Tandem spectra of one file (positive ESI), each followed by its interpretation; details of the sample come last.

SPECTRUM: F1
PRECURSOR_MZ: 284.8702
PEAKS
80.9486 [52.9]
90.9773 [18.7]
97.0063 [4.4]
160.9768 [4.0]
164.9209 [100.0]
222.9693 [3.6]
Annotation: Likely inorganic or metal-containing ion. The spectrum may be mixed. Retention time: 3.1 min. CE 27.5.

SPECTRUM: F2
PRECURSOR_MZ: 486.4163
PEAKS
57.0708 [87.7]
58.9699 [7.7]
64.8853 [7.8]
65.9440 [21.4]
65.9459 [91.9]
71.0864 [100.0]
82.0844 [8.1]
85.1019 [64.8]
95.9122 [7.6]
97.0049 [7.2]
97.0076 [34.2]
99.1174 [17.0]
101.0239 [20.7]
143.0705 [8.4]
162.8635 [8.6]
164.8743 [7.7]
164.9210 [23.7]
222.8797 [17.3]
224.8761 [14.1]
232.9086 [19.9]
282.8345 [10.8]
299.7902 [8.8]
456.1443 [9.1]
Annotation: Likely formula C28H52O5 ([M+NH4]+, ion C28H56NO5+). A better scan would help confirm this. Retention time: 8.6 min. CE 27.5.
Peaks: 143.0705 = C7H11O3+ | 101.0239 = C4H5O3+ | 99.1174 = C7H15+ | 85.1019 = C6H13+ | 71.0864 = C5H11+ | 57.0708 = C4H9+

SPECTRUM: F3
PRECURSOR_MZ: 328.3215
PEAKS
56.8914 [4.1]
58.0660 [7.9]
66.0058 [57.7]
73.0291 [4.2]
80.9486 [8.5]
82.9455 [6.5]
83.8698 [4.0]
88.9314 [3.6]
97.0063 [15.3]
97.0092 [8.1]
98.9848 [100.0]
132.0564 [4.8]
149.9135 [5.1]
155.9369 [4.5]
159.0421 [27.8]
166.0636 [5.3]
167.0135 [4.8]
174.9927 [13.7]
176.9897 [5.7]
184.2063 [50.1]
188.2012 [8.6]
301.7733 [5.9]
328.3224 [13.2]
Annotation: Best ion formula, uncertain: C20H42NO2+. The spectrum may be mixed. Retention time: 2.9 min. CE 27.5.

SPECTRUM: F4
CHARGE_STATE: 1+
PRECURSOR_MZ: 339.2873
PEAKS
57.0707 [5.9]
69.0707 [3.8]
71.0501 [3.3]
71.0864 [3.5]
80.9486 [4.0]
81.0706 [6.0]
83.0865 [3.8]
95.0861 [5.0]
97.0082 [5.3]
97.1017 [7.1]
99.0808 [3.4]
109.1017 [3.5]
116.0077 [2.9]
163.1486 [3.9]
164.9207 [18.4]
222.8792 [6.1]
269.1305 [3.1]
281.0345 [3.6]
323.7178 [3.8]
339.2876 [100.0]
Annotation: Likely formula C19H40O3 ([M+Na]+, ion C19H40NaO3+). Class: Organooxygen compounds. This ion alone may not settle the call. Retention time: 5.3 min. CE 27.5.
Peaks: 339.2876 = C19H40NaO3+ precursor | 163.1486 = C12H19+ | 109.1017 = C8H13+ | 99.0808 = C6H11O+ | 97.1017 = C7H13+ | 95.0861 = C7H11+ | 83.0865 = C6H11+ | 81.0706 = C6H9+ | 71.0864 = C5H11+ | 71.0501 = C4H7O+ | 69.0707 = C5H9+ | 57.0707 = C4H9+

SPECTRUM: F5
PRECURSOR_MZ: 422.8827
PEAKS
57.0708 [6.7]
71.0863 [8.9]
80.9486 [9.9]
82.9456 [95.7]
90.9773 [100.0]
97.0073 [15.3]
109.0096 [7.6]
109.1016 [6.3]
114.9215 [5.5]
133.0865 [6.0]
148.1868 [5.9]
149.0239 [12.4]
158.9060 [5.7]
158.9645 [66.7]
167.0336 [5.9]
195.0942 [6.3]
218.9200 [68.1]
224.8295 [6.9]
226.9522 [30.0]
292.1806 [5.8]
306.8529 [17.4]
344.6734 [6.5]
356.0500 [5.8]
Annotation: Likely inorganic or metal-containing ion. Retention time: 8.9 min. CE 27.5.

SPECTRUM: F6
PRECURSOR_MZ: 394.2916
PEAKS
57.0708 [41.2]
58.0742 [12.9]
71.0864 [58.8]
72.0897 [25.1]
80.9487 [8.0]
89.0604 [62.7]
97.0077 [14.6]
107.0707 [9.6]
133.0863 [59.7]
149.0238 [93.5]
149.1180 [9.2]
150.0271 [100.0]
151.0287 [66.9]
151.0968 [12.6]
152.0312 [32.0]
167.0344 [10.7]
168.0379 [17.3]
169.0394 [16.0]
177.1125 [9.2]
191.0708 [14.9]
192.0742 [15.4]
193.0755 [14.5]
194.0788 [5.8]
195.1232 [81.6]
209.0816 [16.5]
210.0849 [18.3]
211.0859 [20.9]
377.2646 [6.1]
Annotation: Low-mass fragments fit 151.0968 C6H15O4+, 149.1180 C7H17O3+, 133.0863 C6H13O3+, 107.0707 C4H11O3+, 89.0604 C4H9O2+. Often a marker: 133.0863 (polyethylene glycol unit), 89.0604 (polyethylene glycol unit); isomers are possible. No formula scored well. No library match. Retention time: 5.7 min. CE 27.5.

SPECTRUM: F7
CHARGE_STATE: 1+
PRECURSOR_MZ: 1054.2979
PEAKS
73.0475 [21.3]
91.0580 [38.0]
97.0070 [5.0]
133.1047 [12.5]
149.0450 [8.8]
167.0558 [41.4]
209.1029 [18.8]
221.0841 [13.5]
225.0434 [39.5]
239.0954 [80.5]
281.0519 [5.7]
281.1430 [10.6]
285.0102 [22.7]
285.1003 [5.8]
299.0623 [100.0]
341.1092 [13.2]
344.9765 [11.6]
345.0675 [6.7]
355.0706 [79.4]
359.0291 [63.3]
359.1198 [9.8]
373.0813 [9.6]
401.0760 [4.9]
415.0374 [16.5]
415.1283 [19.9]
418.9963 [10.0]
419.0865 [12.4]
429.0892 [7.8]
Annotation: Likely siloxane background ion. Retention time: 17.3 min. CE 27.5.

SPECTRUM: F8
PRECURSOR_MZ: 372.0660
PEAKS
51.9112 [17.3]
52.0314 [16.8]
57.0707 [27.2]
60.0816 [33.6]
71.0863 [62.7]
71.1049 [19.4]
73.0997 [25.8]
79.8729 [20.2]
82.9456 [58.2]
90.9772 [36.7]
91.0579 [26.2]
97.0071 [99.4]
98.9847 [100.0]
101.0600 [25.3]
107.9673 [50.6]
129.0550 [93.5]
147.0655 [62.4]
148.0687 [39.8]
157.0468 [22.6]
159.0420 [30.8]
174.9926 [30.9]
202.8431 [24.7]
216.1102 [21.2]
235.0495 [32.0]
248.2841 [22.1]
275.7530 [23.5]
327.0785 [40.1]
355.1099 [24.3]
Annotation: Low-mass fragments fit 147.0655 C6H11O4+, 129.0550 C6H9O3+, 101.0600 C5H9O2+. No formula scored well. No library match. The spectrum may be mixed. Retention time: 11.2 min. CE 27.5.

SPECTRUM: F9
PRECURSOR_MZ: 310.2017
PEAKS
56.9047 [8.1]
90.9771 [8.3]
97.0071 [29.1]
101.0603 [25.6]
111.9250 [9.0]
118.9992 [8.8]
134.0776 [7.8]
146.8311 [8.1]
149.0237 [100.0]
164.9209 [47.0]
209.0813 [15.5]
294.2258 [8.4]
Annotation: Best ion formula, uncertain: C17H28NO4+. Retention time: 1.9 min. CE 27.5.
Peaks: 209.0813 = C11H13O4+ | 149.0237 = C8H5O3+ | 101.0603 = C5H9O2+

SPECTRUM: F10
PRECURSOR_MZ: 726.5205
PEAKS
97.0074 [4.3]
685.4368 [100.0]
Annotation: The ion is C39H78KNO6P+. This ion alone may not settle the call. Much of the strong signal is not assigned to this ion. The spectrum may be mixed. Retention time: 10.9 min. CE 27.5.

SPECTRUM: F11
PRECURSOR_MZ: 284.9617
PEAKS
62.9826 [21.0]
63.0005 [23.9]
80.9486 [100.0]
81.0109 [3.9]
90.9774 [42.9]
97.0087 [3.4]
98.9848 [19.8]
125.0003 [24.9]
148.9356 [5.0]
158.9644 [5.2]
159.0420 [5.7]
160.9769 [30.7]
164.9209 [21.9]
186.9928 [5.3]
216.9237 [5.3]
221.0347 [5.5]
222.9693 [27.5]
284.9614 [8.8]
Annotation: [M+H]+ of C6H12Cl3O4P: Tris(2-chloroethyl) phosphate, O=P(OCCCl)(OCCCl)OCCCl. Much of the strong signal is not assigned to this ion. The spectrum may be mixed. Retention time: 12.6 min. CE 27.5.

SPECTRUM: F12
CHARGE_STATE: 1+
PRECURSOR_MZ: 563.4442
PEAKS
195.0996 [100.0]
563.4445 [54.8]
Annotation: Tentatively CC(=O)CCCCCCC(=O)OC1CCC2(C)C(=CCC3C2CCC2(C)C(C(C)CCCC(C)C)CCC32)C1 or a related isomer (C36H60O3, [M+Na]+). Retention time: 13.0 min. CE 27.5.
Peaks: 563.4445 = C36H60NaO3+ precursor | 195.0996 = C9H16NaO3+
Possible structures for C36H60O3 [M+Na]+ (probability): CC(=O)CCCCCCC(=O)OC1CCC2(C)C(=CCC3C2CCC2(C)C(C(C)CCCC(C)C)CCC32)C1, p=33% | CC(C)CCCC(C)C1CCC2C3CC=C4CC(OC(=O)CCCCCCCC=O)CCC4(C)C3CCC12C, p=22% | CC(C)CCCC(C)C1CCC2C3CC=C4CC(OC(=O)CCC(=O)CC(C)(C)C)CCC4(C)C3CCC12C, p=6% | none of these, p=39%

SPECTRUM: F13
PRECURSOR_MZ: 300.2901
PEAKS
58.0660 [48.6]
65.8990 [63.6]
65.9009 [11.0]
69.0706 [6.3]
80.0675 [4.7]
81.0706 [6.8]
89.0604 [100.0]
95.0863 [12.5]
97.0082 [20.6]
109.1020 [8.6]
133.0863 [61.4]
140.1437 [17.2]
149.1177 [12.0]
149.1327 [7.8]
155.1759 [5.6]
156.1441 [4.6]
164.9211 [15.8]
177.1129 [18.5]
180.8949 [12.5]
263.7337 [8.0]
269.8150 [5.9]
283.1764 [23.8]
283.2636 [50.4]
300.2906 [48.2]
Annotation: The ion is C18H38NO2+. The spectrum may be mixed. Retention time: 1.2 min. CE 27.5.

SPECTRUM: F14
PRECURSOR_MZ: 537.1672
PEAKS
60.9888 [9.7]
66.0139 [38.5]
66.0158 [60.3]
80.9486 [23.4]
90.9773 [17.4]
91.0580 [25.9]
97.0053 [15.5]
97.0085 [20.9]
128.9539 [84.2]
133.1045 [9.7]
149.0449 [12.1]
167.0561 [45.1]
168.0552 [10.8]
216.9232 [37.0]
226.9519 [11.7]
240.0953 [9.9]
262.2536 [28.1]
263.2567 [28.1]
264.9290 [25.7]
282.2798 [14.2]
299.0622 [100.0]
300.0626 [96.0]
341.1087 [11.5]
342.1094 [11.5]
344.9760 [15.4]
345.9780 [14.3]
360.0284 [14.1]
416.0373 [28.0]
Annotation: Likely siloxane background ion. A better scan would help confirm this. Retention time: 9.9 min. CE 27.5.

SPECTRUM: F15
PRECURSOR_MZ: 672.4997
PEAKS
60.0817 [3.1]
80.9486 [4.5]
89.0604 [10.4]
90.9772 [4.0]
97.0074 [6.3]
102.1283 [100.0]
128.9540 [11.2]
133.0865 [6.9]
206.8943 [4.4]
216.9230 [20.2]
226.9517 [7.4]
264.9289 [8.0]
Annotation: Low-mass fragments fit 133.0865 C6H13O3+, 102.1283 C6H16N+, 89.0604 C4H9O2+. No formula scored well. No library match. Retention time: 9.5 min. CE 27.5.

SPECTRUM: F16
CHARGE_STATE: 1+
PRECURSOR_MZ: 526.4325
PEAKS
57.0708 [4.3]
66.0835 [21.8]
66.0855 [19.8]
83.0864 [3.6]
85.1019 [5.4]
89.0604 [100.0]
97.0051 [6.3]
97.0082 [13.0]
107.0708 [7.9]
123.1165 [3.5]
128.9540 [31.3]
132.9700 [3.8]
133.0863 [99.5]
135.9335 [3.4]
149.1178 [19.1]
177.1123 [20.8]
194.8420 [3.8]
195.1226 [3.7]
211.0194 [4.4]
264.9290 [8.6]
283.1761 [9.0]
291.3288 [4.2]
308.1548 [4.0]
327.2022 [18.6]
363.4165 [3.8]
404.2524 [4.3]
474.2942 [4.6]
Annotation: Likely formula C27H56O8 ([M+NH4]+, ion C27H60NO8+). Class: Organooxygen compounds. Retention time: 16.2 min. CE 27.5.
Peaks: 327.2022 = C14H31O8+ | 283.1761 = C12H27O7+ | 149.1178 = C7H17O3+ | 107.0708 = C4H11O3+ | 85.1019 = C6H13+ | 57.0708 = C4H9+
Possible structures for C27H56O8 [M+NH4]+ (probability): CCCCCCCCCCCCCOCCOCCOCCOCCOCCOCCOCCO, p=27% | CC(C)CCCCCCCCCCOCCOCCOCCOCCOCCOCCOCCO, p=7% | CCCCCCCCCCCC(C)OCCOCCOCCOCCOCCOCCOCCO (in silico), p=4% | none of these, p=62%

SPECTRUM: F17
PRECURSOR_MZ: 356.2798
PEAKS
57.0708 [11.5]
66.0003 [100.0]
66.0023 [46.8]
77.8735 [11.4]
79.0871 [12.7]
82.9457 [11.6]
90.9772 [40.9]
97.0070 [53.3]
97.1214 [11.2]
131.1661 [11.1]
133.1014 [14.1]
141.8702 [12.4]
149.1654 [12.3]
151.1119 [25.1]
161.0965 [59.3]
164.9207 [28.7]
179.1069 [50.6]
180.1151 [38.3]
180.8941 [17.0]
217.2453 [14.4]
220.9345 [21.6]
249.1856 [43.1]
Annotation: Best ion formula, uncertain: C20H38NO4+. This ion alone may not settle the call. Much of the strong signal is not assigned to this ion. Retention time: 3.4 min. CE 27.5.

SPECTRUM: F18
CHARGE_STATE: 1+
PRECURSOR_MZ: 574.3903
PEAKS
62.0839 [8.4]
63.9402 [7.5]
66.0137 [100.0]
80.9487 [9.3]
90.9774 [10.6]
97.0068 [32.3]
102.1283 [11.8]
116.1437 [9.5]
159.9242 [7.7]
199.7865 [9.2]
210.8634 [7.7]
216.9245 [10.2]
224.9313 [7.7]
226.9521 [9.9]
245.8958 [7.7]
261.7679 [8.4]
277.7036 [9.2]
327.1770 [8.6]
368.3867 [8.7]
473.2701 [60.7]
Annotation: Low-mass fragments fit 116.1437 C7H18N+, 102.1283 C6H16N+. No formula scored well. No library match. Retention time: 6.2 min. CE 27.5.

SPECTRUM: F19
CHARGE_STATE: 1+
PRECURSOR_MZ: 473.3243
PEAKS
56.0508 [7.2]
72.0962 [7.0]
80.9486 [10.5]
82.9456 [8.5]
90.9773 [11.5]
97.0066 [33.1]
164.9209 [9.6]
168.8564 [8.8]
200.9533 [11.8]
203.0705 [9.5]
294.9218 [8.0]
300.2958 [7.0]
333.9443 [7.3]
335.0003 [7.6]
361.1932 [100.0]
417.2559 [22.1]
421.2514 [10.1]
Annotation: Best ion formula, uncertain: C24H50KO6+. This ion alone may not settle the call. Much of the strong signal is not assigned to this ion. Retention time: 5.7 min. CE 27.5.

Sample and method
Species: Homo sapiens
Acquired on: Thermo Q Exactive Orbitrap
Extract: hexane phase
Strain: TERT-hWA
Time: day 0
Method: hexane phase; reversed phase C18; positive mode
Treatment: adipogenic differentiation cocktail
Material: Adipocyte spheroids
Data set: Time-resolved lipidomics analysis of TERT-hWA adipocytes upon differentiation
